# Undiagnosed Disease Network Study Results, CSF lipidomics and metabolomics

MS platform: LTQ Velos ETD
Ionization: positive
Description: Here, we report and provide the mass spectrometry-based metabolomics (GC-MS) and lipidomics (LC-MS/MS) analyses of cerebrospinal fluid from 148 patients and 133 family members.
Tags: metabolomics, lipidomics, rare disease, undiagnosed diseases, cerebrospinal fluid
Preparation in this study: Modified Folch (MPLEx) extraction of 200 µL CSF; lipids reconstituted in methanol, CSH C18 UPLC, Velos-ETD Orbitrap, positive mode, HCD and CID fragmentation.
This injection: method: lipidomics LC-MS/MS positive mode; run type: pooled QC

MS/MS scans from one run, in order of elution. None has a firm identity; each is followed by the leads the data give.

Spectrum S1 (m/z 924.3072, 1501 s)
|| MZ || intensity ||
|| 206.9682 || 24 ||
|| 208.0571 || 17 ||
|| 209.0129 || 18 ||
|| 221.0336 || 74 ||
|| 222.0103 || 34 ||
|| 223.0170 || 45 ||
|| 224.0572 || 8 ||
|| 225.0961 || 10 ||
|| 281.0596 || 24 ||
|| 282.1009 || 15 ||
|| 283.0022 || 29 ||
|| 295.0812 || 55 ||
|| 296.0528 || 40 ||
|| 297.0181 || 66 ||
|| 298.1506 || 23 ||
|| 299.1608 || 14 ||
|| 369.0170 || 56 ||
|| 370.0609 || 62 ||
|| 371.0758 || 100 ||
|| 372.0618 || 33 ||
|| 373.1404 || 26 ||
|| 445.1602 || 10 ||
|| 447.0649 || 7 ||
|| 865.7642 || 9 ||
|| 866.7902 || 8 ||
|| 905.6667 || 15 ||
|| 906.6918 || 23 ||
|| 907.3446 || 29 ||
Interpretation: Reads as siloxane background ion. This scan alone may not settle the call.

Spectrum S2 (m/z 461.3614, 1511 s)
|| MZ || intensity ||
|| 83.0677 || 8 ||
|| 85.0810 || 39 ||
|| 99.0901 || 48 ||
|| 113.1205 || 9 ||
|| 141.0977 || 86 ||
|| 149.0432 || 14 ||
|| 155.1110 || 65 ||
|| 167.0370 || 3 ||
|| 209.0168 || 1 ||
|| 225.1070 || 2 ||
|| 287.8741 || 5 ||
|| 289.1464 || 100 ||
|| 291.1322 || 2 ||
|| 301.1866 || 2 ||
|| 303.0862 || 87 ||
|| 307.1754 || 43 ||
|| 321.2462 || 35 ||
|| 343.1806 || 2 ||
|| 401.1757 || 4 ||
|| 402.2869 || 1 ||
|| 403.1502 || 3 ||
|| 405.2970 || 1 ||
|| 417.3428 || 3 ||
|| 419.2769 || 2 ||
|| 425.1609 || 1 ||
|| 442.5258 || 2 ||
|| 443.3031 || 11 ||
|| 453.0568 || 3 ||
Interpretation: Composition C29H49O4+; not identified further. This scan alone may not settle the call. Some main peaks are unassigned, so the spectrum may be mixed.

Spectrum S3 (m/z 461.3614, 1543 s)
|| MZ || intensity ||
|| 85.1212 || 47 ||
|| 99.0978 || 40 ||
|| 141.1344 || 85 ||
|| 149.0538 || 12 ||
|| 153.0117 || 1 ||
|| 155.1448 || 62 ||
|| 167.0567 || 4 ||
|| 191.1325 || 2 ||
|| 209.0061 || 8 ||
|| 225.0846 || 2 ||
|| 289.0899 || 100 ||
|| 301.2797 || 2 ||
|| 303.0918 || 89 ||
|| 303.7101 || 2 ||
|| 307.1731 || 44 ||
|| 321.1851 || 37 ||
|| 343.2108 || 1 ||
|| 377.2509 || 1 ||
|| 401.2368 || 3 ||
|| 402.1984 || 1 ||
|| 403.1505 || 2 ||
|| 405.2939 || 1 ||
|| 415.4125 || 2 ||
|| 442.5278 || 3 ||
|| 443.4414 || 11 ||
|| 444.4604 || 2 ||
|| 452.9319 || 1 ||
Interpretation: Composition C29H49O4+; not identified further. This scan alone may not settle the call. Some main peaks are unassigned, so the spectrum may be mixed.

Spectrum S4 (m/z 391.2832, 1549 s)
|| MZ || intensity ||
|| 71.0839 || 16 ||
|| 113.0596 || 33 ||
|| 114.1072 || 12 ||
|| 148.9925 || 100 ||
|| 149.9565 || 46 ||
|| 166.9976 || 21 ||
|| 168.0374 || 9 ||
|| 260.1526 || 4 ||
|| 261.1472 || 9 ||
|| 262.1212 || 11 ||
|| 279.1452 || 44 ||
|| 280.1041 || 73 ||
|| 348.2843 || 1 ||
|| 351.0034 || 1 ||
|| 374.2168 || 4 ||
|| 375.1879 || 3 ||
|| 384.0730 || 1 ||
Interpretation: C24H39O4+; most likely C24H38O4 as [M+H]+. No structure assigned. Some main peaks are unassigned, so the spectrum may be mixed.

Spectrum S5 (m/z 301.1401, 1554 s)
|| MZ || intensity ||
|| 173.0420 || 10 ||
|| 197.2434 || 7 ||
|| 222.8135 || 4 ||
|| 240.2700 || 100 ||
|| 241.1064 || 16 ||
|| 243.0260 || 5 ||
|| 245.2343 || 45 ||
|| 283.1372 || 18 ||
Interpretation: Composition C16H22NaO4+; not identified further. Another ion of the same compound would help confirm this.

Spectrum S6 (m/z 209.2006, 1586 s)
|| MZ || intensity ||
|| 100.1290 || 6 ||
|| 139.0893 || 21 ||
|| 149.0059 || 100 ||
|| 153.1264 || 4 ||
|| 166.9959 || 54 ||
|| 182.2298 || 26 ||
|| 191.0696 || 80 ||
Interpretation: Composition C13H25N2+; not identified further. This scan alone may not settle the call. Some main peaks are unassigned, so the spectrum may be mixed.

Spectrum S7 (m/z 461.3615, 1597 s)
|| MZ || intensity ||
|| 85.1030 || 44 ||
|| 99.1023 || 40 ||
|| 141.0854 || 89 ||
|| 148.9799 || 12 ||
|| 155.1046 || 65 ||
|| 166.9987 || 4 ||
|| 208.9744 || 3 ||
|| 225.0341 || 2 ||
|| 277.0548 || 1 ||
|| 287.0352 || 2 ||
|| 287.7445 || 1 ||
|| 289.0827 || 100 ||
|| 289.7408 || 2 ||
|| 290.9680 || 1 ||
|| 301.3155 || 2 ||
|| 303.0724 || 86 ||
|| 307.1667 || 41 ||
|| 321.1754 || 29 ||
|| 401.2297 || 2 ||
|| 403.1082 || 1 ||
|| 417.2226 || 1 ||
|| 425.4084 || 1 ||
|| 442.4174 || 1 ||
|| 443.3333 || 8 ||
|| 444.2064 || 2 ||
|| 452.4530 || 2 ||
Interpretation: Tentative composition C29H49O4+. Another ion of the same compound would help confirm this. Some main peaks are unassigned, so the spectrum may be mixed.

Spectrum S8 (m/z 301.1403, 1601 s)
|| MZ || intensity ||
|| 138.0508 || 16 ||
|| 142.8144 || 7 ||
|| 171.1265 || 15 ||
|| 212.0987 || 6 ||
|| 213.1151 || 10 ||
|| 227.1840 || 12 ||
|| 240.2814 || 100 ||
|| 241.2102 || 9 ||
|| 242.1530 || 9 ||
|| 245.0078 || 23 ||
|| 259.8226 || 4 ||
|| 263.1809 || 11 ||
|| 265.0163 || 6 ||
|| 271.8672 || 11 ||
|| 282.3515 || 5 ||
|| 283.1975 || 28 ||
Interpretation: Composition C16H22NaO4+; not identified further. Another ion of the same compound would help confirm this.

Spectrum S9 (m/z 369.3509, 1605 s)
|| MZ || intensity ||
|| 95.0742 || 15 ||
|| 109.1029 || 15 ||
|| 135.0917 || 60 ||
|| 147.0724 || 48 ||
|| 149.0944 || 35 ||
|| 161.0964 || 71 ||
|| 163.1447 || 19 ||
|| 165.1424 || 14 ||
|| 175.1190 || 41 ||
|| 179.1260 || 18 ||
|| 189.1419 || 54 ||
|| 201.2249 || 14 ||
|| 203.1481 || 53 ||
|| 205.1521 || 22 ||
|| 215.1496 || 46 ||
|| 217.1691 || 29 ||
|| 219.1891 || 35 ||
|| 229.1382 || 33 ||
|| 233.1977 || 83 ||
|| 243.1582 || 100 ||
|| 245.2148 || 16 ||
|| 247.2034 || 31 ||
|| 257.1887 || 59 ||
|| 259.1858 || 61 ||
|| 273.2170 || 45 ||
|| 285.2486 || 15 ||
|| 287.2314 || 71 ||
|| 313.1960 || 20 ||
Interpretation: Composition C27H45+; not identified further. This scan alone may not settle the call. Some main peaks are unassigned, so the spectrum may be mixed.

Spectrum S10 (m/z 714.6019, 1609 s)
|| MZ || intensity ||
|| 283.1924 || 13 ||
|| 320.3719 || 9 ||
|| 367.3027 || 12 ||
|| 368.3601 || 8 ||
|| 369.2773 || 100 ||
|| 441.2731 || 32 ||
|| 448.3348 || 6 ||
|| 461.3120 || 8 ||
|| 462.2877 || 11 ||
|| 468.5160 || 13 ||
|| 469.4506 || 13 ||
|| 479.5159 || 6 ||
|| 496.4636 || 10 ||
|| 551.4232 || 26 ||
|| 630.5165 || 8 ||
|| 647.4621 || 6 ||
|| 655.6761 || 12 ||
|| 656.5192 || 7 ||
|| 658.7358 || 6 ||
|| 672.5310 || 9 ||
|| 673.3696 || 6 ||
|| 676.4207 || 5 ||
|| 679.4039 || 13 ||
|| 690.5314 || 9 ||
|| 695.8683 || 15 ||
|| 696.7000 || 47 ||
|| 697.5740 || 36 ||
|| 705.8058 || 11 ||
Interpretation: Tentative composition C45H80NO5+.

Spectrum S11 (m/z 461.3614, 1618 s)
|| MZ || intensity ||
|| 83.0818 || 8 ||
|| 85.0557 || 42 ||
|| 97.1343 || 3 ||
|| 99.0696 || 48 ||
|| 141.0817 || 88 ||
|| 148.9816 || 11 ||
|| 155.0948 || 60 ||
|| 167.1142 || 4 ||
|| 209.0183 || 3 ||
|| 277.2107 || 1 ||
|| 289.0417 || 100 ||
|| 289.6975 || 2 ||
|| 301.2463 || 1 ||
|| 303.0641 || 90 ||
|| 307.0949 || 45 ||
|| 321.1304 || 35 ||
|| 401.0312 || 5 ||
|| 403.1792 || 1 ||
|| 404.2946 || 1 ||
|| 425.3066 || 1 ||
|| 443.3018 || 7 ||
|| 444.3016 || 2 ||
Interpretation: Tentative composition C29H49O4+. This scan alone may not settle the call. Some main peaks are unassigned, so the spectrum may be mixed.

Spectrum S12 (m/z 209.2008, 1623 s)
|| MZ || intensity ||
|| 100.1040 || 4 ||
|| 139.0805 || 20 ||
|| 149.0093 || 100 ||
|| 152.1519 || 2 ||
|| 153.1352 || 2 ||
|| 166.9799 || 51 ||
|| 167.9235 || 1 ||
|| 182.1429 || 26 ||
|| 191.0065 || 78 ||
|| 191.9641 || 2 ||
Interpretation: Composition C13H25N2+; not identified further. This scan alone may not settle the call. Some main peaks are unassigned, so the spectrum may be mixed.

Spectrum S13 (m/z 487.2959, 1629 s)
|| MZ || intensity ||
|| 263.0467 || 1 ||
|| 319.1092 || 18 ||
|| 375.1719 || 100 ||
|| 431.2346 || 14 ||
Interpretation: [M+H]+ of C29H43O4P; best candidate, uncertain: CC(C)(C)c1cc2c(c(C(C)(C)C)c1)OP(=O)(O)Oc1c(cc(C(C)(C)C)cc1C(C)(C)C)C2.
Peak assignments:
  319.1092 C17H20O4P+
  375.1719 C21H28O4P+
  431.2346 C25H36O4P+
Ranked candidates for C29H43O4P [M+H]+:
  0.54 CC(C)(C)c1cc2c(c(C(C)(C)C)c1)OP(=O)(O)Oc1c(cc(C(C)(C)C)cc1C(C)(C)C)C2
  0.04 CC(C)(C)c1ccc2c(C(C)(C)C)c1Cc1c(C(C)(C)C)ccc(c1C(C)(C)C)OP(=O)(O)O2
  0.04 COP1(=O)Oc2c(cc(C(C)(C)C)cc2C(C)(C)C)-c2cc(C(C)(C)C)cc(C(C)(C)C)c2O1
  0.04 CC(C)(C)c1cc2c(c(C(C)(C)C)c1)Cc1c(cc(C(C)(C)C)cc1C(C)(C)C)OP(=O)(O)O2
  0.34 something else

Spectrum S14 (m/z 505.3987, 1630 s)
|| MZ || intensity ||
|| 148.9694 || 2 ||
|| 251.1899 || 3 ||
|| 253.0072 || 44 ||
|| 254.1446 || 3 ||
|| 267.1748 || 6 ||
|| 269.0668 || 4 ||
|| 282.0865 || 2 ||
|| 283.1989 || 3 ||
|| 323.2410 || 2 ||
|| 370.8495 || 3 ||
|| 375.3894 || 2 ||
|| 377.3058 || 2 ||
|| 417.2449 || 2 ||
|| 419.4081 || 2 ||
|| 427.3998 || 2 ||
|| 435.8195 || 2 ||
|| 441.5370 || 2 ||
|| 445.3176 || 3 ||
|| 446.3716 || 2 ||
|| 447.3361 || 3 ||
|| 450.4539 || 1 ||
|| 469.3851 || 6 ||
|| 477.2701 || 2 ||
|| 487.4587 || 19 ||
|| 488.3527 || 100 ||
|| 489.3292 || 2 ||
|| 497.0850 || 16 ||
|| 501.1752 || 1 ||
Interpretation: Tentative composition C30H53N2O4+. This scan alone may not settle the call. Some main peaks are unassigned, so the spectrum may be mixed.

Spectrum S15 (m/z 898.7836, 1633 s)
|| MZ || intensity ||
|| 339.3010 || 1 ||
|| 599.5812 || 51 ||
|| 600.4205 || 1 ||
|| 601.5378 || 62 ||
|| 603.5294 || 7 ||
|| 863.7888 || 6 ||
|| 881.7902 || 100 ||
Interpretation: Tentative composition C57H104NO6+. This scan alone may not settle the call.

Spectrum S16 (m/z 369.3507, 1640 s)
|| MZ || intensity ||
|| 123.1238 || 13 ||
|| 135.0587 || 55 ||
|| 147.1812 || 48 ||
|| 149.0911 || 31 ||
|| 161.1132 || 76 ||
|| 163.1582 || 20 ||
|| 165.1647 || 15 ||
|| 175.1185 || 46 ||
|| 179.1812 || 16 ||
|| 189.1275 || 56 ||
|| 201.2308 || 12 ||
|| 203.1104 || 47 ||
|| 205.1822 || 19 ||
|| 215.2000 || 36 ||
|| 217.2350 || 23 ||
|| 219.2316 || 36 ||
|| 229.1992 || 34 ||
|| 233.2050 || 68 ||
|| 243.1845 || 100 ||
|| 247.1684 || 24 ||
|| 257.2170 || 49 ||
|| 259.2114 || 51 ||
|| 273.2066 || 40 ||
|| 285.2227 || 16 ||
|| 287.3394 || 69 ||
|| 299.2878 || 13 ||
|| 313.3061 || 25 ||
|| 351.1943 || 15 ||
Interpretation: Composition C27H45+; not identified further. This scan alone may not settle the call. Some main peaks are unassigned, so the spectrum may be mixed.

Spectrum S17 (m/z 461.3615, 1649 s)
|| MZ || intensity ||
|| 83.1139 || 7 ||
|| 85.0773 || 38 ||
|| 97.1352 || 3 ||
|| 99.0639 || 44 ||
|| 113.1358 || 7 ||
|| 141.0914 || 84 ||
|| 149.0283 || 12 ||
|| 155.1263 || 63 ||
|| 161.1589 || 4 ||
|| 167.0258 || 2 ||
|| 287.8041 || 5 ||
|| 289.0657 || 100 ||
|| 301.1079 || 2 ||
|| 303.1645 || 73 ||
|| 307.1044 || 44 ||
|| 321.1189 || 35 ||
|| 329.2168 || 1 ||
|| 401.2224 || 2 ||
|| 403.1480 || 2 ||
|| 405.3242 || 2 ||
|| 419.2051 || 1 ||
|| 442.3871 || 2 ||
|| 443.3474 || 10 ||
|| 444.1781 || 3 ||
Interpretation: Tentative composition C29H49O4+. Some main peaks are unassigned, so the spectrum may be mixed.

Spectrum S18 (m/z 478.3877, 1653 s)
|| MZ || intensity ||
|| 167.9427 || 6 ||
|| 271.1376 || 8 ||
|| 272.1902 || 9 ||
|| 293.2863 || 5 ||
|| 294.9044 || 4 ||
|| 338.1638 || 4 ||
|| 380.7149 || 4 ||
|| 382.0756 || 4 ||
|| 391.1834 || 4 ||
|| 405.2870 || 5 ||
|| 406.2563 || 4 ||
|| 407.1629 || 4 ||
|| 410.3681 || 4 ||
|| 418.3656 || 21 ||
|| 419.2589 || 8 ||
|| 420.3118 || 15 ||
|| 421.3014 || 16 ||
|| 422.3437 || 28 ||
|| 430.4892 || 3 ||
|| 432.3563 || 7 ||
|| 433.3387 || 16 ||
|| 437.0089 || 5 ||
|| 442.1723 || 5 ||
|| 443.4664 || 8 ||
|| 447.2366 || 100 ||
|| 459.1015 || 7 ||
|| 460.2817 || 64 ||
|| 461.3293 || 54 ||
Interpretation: Tentative composition C29H52NO4+. Some main peaks are unassigned, so the spectrum may be mixed.

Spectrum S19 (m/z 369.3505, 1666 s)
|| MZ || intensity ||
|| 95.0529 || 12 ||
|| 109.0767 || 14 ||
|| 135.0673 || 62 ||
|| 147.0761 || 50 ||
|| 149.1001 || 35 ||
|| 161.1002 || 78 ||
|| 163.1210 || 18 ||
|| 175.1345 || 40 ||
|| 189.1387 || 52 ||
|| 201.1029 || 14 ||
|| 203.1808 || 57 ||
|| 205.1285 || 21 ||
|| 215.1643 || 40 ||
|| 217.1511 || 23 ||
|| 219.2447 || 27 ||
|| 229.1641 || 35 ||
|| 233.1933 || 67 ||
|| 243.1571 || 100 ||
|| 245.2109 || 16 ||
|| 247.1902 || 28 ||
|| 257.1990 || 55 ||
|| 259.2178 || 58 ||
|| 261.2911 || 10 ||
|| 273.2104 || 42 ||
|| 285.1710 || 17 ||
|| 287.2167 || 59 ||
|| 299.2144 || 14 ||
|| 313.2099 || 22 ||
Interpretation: Composition C27H45+; not identified further. This scan alone may not settle the call. Some main peaks are unassigned, so the spectrum may be mixed.
